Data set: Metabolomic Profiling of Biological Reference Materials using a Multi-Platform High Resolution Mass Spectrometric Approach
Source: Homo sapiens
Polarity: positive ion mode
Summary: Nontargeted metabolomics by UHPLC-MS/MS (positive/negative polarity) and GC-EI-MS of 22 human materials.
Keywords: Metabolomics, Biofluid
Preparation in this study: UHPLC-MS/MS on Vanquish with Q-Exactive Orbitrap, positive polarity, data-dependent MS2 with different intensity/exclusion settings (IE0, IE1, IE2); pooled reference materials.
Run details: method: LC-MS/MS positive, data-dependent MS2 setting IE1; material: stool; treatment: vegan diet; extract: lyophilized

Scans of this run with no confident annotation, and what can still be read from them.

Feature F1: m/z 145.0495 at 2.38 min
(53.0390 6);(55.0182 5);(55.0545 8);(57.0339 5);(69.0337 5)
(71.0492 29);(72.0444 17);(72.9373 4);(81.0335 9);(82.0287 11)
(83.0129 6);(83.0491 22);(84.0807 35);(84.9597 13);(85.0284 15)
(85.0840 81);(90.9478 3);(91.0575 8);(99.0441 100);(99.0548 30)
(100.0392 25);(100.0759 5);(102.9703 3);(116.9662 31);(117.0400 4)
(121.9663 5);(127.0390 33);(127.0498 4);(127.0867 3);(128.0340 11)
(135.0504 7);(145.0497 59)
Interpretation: Losses from the precursor: H2O to 127.0390, CH2O2 to 99.0441, C2H4O2 to 85.0284, C2H2O3 to 71.0492. Low-mass fragments fit 127.0390 C6H7O3+, 100.0392 C4H6NO2+, 99.0548 C4H7N2O+, 99.0441 C5H7O2+, 85.0284 C4H5O2+, 83.0491 C5H7O+, 83.0129 C4H3O2+, 82.0287 C4H4NO+, 81.0335 C5H5O+, 72.0444 C3H6NO+, 71.0492 C4H7O+, 69.0337 C4H5O+, 57.0339 C3H5O+, 55.0545 C4H7+, 55.0182 C3H3O+, 53.0390 C4H5+.

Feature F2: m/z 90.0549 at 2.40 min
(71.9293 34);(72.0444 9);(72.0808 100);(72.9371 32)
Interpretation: Best ion formula, uncertain: C3H8NO2+. Some main peaks are unassigned, so the spectrum may be mixed.

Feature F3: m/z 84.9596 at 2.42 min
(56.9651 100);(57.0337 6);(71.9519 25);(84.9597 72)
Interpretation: Losses from the precursor: CO to 56.9651.

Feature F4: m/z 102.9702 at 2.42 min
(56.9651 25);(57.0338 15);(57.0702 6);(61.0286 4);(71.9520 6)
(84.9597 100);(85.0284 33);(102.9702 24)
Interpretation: Reads as inorganic or metal-containing ion. This scan alone may not settle the call. (p = 0.78)

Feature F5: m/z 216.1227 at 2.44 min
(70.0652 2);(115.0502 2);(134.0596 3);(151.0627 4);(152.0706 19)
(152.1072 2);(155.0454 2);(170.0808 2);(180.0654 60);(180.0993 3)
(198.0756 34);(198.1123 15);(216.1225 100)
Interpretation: Ion formula C10H18NO4+; adduct and structure open. This scan alone may not settle the call.

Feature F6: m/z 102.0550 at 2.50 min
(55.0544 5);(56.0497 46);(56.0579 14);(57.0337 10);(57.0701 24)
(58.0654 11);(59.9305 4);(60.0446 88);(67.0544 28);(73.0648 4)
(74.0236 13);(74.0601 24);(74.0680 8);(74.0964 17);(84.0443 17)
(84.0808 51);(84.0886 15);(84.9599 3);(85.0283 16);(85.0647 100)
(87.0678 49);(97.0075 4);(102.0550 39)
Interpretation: Ion formula C4H8NO2+; adduct and structure open. Possibly formed in the source.

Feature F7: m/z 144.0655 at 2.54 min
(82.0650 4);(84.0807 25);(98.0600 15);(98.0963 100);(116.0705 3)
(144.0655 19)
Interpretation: Ion C6H10NO3+, likely [M+H]+ of C6H9NO3; structure open.

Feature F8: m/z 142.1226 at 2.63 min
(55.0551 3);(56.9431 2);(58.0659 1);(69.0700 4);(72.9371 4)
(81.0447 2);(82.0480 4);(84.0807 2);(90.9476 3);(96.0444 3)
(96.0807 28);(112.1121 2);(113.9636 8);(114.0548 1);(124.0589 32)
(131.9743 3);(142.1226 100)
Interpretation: Ion formula C8H16NO+; adduct and structure open.
